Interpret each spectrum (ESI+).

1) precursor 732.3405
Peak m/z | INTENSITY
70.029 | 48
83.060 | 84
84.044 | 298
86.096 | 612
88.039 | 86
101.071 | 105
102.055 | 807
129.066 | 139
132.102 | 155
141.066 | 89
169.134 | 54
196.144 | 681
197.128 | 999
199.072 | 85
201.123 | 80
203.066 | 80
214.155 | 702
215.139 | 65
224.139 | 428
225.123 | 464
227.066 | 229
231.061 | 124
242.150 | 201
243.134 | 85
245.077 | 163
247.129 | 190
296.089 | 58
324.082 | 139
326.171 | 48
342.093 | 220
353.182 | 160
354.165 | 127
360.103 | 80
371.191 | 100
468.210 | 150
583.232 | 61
Ion formula probably C30H50N7O14+. (p = 0.58). Retention 185 s.
Peak formulas, by exact mass: 70.029 C3H4NO+ | 83.060 C4H7N2+ | 84.044 C4H6NO+ | 86.096 C5H12N+ | 88.039 C3H6NO2+ | 101.071 C4H9N2O+ | 102.055 C4H8NO2+ | 129.066 C5H9N2O2+ | 132.102 C6H14NO2+ | 141.066 C6H9N2O2+ | 169.134 C9H17N2O+ | 196.144 C10H18N3O+ | 197.128 C10H17N2O2+ | 199.072 C8H11N2O4+ | 201.123 C9H17N2O3+ | 203.066 C7H11N2O5+ | 214.155 C10H20N3O2+ | 215.139 C10H19N2O3+ | 224.139 C11H18N3O2+ | 225.123 C11H17N2O3+ | 227.066 C9H11N2O5+ | 242.150 C11H20N3O3+ | 243.134 C11H19N2O4+ | 245.077 C9H13N2O6+ | 247.129 C10H19N2O5+ | 324.082 C13H14N3O7+ | 326.171 C15H24N3O5+ | 342.093 C13H16N3O8+ | 354.165 C14H22N6O5+• | 360.103 C13H18N3O9+

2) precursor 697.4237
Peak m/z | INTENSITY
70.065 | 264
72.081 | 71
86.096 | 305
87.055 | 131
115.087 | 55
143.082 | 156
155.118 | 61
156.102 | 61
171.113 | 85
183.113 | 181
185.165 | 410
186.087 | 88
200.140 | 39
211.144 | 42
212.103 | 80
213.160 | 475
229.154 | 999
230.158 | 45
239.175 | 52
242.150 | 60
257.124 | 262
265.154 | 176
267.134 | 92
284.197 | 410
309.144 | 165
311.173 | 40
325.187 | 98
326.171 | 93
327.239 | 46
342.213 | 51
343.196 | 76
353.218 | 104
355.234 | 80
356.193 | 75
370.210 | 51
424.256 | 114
Ion formula probably C32H57N8O9+. This ion alone may not settle the call. (p = 0.58). Retention 194 s.
Peak formulas, by exact mass: 70.065 C4H8N+ | 72.081 C4H10N+ | 86.096 C5H12N+ | 87.055 C3H7N2O+ | 115.087 C5H11N2O+ | 143.082 C6H11N2O2+ | 155.118 C8H15N2O+ | 156.102 C8H14NO2+ | 171.113 C8H15N2O2+ | 183.113 C9H15N2O2+ | 185.165 C10H21N2O+ | 186.087 C7H12N3O3+ | 211.144 C11H19N2O2+ | 212.103 C9H14N3O3+ | 213.160 C11H21N2O2+ | 229.154 C11H21N2O3+ | 239.175 C13H23N2O2+ | 242.150 C11H20N3O3+ | 265.154 C14H21N2O3+ | 267.134 C13H19N2O4+ | 284.197 C14H26N3O3+ | 309.144 C15H21N2O5+ | 311.173 C15H19N8+ | 326.171 C15H24N3O5+ | 327.239 C16H31N4O3+ | 343.196 C14H31O9+ | 356.193 C15H26N5O5+ | 424.256 C20H34N5O5+

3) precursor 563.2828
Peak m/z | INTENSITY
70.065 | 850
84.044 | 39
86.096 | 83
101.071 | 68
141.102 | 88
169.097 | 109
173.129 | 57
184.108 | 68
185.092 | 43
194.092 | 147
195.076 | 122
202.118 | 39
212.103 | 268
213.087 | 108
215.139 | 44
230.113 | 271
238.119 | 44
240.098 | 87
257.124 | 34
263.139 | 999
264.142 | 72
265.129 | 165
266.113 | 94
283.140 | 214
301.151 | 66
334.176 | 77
Ion formula probably C26H39N6O8+. (p = 0.77). Retention 184 s.
Peak formulas, by exact mass: 70.065 C4H8N+ | 86.096 C5H12N+ | 101.071 C4H9N2O+ | 141.102 C7H13N2O+ | 169.097 C8H13N2O2+ | 173.129 C8H17N2O2+ | 184.108 C8H14N3O2+ | 185.092 C8H13N2O3+ | 194.092 C9H12N3O2+ | 195.076 C9H11N2O3+ | 212.103 C9H14N3O3+ | 213.087 C9H13N2O4+ | 215.139 C10H19N2O3+ | 230.113 C9H16N3O4+ | 238.119 C11H16N3O3+ | 240.098 C10H14N3O4+ | 263.139 C14H19N2O3+ | 265.129 C12H17N4O3+ | 266.113 C12H16N3O4+ | 283.140 C12H19N4O4+ | 301.151 C12H21N4O5+ | 334.176 C17H24N3O4+

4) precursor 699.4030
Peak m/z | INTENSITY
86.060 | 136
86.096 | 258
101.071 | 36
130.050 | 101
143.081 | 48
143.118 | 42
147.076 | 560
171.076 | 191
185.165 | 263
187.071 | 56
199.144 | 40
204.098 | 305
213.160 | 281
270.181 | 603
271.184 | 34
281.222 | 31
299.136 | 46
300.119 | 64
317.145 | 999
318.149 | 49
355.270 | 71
By mass alone: 171.076 C7H11N2O3+, 147.076 C5H11N2O3+, 130.050 C5H8NO3+, 86.096 C5H12N+, 86.060 C4H8NO+. Often a marker: 86.096 (leucine or isoleucine immonium); isomers are possible. No confident formula. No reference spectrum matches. Retention 179 s.

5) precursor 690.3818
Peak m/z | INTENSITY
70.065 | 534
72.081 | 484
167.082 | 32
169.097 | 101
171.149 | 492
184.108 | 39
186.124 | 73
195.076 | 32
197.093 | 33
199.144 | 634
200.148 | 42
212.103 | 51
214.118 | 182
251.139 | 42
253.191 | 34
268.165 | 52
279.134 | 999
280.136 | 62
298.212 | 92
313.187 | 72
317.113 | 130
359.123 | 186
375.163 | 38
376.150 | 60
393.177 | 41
By mass alone: 171.149 C9H19N2O+, 169.097 C8H13N2O2+, 72.081 C4H10N+, 70.065 C4H8N+. Often a marker: 70.065 (proline immonium); isomers are possible. Tentative formulas, best first: C33H52N7O9+ (score 0.09, explains 97%). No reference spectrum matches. Retention 181 s.

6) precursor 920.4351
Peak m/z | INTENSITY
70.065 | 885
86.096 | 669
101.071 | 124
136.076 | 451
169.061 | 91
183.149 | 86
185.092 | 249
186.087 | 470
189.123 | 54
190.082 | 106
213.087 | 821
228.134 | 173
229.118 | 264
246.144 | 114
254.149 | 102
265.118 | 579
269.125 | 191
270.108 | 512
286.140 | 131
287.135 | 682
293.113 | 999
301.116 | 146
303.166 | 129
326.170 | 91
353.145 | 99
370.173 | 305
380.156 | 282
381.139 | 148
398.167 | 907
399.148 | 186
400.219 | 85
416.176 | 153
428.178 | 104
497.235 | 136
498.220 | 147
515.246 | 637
C41H62N9O15+; most likely C41H61N9O15 as [M+H]+. No structure assigned. (p = 0.87). Retention 191 s.
Peak formulas, by exact mass: 70.065 C4H8N+ | 86.096 C5H12N+ | 101.071 C4H9N2O+ | 136.076 C8H10NO+ | 169.061 C7H9N2O3+ | 183.149 C10H19N2O+ | 185.092 C8H13N2O3+ | 186.087 C7H12N3O3+ | 189.123 C8H17N2O3+ | 190.082 C6H12N3O4+ | 213.087 C9H13N2O4+ | 228.134 C10H18N3O3+ | 229.118 C10H17N2O4+ | 246.144 C10H20N3O4+ | 254.149 C12H20N3O3+ | 265.118 C13H17N2O4+ | 269.125 C11H17N4O4+ | 270.108 C11H16N3O5+ | 287.135 C11H19N4O5+ | 293.113 C14H17N2O5+ | 301.116 C12H13N8O2+ | 303.166 C12H23N4O5+ | 353.145 C15H21N4O6+ | 400.219 C17H30N5O6+ | 515.246 C21H35N6O9+

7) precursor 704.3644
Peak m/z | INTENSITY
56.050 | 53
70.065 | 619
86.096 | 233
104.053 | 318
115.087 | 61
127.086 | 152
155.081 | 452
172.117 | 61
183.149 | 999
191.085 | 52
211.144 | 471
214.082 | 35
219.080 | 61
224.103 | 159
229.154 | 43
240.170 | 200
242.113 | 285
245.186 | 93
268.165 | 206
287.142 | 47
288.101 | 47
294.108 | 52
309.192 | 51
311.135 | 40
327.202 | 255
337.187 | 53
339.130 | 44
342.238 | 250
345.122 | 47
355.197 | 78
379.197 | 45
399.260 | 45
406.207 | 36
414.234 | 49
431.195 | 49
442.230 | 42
By mass alone: 155.081 C7H11N2O2+, 127.086 C6H11N2O+, 115.087 C5H11N2O+, 86.096 C5H12N+, 70.065 C4H8N+, 56.050 C3H6N+. Often a marker: 86.096 (leucine or isoleucine immonium), 70.065 (proline immonium); isomers are possible. No confident formula. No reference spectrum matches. Retention 204 s.

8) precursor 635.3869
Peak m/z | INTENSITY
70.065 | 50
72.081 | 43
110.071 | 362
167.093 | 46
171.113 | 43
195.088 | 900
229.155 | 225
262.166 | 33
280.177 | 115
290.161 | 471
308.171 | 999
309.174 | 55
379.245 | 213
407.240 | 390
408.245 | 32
C30H51N8O7+; most likely C30H50N8O7 as [M+H]+. No structure assigned. (p = 0.71). Retention 195 s.
Possible structures for C30H50N8O7 [M+H]+ (probability): CCC(C)C(NC(=O)C1CCCN1C(=O)C(NC(=O)C(Cc1cnc[nH]1)NC(=O)C(C)NC(=O)C(N)C(C)C)C(C)C)C(=O)O (in silico): 15% | something else: 85%
Peak formulas, by exact mass: 70.065 C4H8N+ | 72.081 C4H10N+ | 110.071 C5H8N3+ | 167.093 C7H11N4O+ | 171.113 C8H15N2O2+ | 195.088 C8H11N4O2+ | 229.155 C11H21N2O3+ | 280.177 C13H22N5O2+ | 290.161 C14H20N5O2+ | 308.171 C14H22N5O3+ | 407.240 C19H31N6O4+

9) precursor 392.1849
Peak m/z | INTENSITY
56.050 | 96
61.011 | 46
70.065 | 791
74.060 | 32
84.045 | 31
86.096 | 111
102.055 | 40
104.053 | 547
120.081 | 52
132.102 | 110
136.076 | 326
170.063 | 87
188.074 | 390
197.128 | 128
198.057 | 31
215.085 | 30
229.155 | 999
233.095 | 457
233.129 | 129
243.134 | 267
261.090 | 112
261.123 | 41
Tentatively Met-Glu-Leu, CSCCC(N)C(=O)NC(CCC(=O)O)C(=O)NC(CC(C)C)C(=O)O or a related isomer (C16H29N3O6S, [M+H]+). (p = 0.51). Retention 191 s.
Possible structures for C16H29N3O6S [M+H]+ (probability): Met-Glu-Leu, CSCCC(N)C(=O)NC(CCC(=O)O)C(=O)NC(CC(C)C)C(=O)O: 8% | Met-Glu-Ile, CCC(C)C(NC(=O)C(CCC(=O)O)NC(=O)C(N)CCSC)C(=O)O: 6% | something else: 86%
Peak formulas, by exact mass: 56.050 C3H6N+ | 61.011 C2H5S+ | 70.065 C4H8N+ | 86.096 C5H12N+ | 102.055 C4H8NO2+ | 104.053 C4H10NS+ | 120.081 C8H10N+ | 132.102 C6H14NO2+ | 136.076 C8H10NO+ | 170.063 C8H12NOS+ | 188.074 C8H14NO2S+ | 197.128 C10H17N2O2+ | 229.155 C11H21N2O3+ | 233.095 C9H17N2O3S+ | 243.134 C11H19N2O4+ | 261.090 C10H17N2O4S+ | 261.123 C14H17N2O3+

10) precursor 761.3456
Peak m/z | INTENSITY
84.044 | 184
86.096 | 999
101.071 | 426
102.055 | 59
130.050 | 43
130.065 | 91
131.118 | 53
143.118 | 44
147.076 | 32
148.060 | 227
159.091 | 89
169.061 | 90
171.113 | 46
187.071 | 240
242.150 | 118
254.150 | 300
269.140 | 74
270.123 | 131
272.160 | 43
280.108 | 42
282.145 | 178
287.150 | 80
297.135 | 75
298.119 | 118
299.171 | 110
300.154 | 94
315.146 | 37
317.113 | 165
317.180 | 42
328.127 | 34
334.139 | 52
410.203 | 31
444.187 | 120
By mass alone: 169.061 C7H9N2O3+, 159.091 C10H11N2+, 148.060 C5H10NO4+, 131.118 C6H15N2O+, 130.065 C9H8N+, 102.055 C4H8NO2+, 101.071 C4H9N2O+, 86.096 C5H12N+, 84.044 C4H6NO+. Often a marker: 86.096 (leucine or isoleucine immonium), 84.044 (glutamate or glutamine fragment); isomers are possible. No confident formula. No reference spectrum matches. Retention 196 s.

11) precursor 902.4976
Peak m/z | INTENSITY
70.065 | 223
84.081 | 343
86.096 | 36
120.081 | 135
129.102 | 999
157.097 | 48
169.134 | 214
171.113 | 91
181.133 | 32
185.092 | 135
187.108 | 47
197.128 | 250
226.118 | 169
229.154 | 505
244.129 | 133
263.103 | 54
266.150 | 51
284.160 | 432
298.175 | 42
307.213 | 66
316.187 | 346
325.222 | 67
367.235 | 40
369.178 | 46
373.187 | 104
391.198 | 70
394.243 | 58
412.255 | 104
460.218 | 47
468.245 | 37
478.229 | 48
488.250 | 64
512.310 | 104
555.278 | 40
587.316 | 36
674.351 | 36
By mass alone: 171.113 C8H15N2O2+, 169.134 C9H17N2O+, 129.102 C6H13N2O+, 120.081 C8H10N+, 84.081 C5H10N+, 70.065 C4H8N+. Often a marker: 84.081 (lysine or pipecolate immonium), 70.065 (proline immonium); isomers are possible. No confident formula. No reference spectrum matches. Retention 185 s.

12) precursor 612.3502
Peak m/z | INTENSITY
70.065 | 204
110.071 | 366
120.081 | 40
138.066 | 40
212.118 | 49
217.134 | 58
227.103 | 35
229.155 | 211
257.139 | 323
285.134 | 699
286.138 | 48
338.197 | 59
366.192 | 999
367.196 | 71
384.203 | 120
C31H46N7O6+; most likely C31H45N7O6 as [M+H]+. No structure assigned. (p = 0.79). Retention 193 s.
Possible structures for C31H45N7O6 [M+H]+ (probability): CC(C)CC(NC(=O)C1CCCN1C(=O)C(NC(=O)C(Cc1cnc[nH]1)NC(=O)C(N)Cc1ccccc1)C(C)C)C(=O)O (in silico): 9% | CCCC(NC(=O)C1CCCN1C(=O)C(Cc1ccccc1)NC(=O)C(N)Cc1cnc[nH]1)C(=O)NC(CC(C)C)C(=O)O (in silico): 4% | CC(C)CC(NC(=O)C(NC(=O)C(Cc1cnc[nH]1)NC(=O)C(Cc1ccccc1)NC(=O)C1CCCN1)C(C)C)C(=O)O (in silico): 3% | something else: 84%
Peak formulas, by exact mass: 70.065 C4H8N+ | 110.071 C5H8N3+ | 212.118 C13H14N3+ | 217.134 C13H17N2O+ | 229.155 C11H21N2O3+ | 257.139 C14H17N4O+ | 285.134 C15H17N4O2+ | 366.192 C20H24N5O2+ | 384.203 C20H26N5O3+

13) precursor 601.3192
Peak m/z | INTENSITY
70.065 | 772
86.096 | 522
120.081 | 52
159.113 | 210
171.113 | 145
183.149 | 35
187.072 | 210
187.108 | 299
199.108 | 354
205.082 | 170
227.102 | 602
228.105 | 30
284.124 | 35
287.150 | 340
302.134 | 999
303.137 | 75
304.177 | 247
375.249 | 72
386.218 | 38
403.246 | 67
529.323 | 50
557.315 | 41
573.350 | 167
Ion formula probably C26H45N6O10+. (p = 0.55). Retention 175 s.
Peak formulas, by exact mass: 70.065 C4H8N+ | 86.096 C5H12N+ | 120.081 C8H10N+ | 159.113 C7H15N2O2+ | 171.113 C8H15N2O2+ | 187.072 C7H11N2O4+ | 187.108 C8H15N2O3+ | 199.108 C9H15N2O3+ | 205.082 C7H13N2O5+ | 227.102 C10H15N2O4+ | 287.150 C15H19N4O2+ | 302.134 C12H20N3O6+ | 304.177 C15H22N5O2+ | 403.246 C20H31N6O3+ | 529.323 C25H45N4O8+

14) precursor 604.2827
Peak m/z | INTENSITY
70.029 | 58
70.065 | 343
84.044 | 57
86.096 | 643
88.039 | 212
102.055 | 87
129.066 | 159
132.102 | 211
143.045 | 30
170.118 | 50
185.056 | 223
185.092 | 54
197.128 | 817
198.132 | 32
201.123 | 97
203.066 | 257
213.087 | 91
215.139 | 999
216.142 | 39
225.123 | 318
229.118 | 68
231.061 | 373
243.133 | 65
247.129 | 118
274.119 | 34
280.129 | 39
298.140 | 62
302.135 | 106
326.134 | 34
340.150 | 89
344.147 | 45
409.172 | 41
Ion formula probably C25H42N5O12+. (p = 0.56). Retention 183 s.
Possible structures for C25H41N5O12 [M+H]+ (probability): CCC(C)C(N)C(=O)NC(CCC(=O)O)C(=O)NC(CCC(=O)O)C(=O)NC(C(=O)NC(CC(=O)O)C(=O)O)C(C)C: 12% | CCC(C)C(NC(=O)C(CC(C)C)NC(=O)C(CCC(=O)O)NC(=O)C(CC(=O)O)NC(=O)C(N)CC(=O)O)C(=O)O (in silico): 4% | something else: 84%
Peak formulas, by exact mass: 70.029 C3H4NO+ | 70.065 C4H8N+ | 84.044 C4H6NO+ | 86.096 C5H12N+ | 88.039 C3H6NO2+ | 102.055 C4H8NO2+ | 129.066 C5H9N2O2+ | 132.102 C6H14NO2+ | 170.118 C9H16NO2+ | 185.056 C7H9N2O4+ | 185.092 C8H13N2O3+ | 197.128 C10H17N2O2+ | 201.123 C9H17N2O3+ | 203.066 C7H11N2O5+ | 213.087 C9H13N2O4+ | 215.139 C10H19N2O3+ | 225.123 C11H17N2O3+ | 229.118 C10H17N2O4+ | 231.061 C8H11N2O6+ | 243.133 C11H19N2O4+ | 247.129 C10H19N2O5+ | 298.140 C13H20N3O5+ | 302.135 C12H20N3O6+ | 340.150 C15H22N3O6+ | 409.172 C18H25N4O7+

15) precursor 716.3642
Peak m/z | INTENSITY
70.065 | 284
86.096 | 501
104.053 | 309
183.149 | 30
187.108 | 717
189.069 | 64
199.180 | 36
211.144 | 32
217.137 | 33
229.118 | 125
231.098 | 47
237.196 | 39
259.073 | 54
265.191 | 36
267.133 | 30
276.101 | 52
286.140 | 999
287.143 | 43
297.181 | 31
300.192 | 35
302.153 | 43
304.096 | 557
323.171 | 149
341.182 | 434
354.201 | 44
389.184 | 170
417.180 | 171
C31H54N7O10S+; most likely C31H53N7O10S as [M+H]+. No structure assigned. This scan alone may not settle the call. (p = 0.81). Retention 200 s.
Peak formulas, by exact mass: 70.065 C4H8N+ | 86.096 C5H12N+ | 104.053 C4H10NS+ | 187.108 C8H15N2O3+ | 229.118 C10H17N2O4+ | 286.140 C12H20N3O5+ | 341.182 C15H25N4O5+

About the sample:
Species named by the depositors: Mammalia
MS platform: Q Exactive
Material: in vitro digested food
Method: LC-MS/MS, Q Exactive, DDA
Extract: 50% methanol
Title: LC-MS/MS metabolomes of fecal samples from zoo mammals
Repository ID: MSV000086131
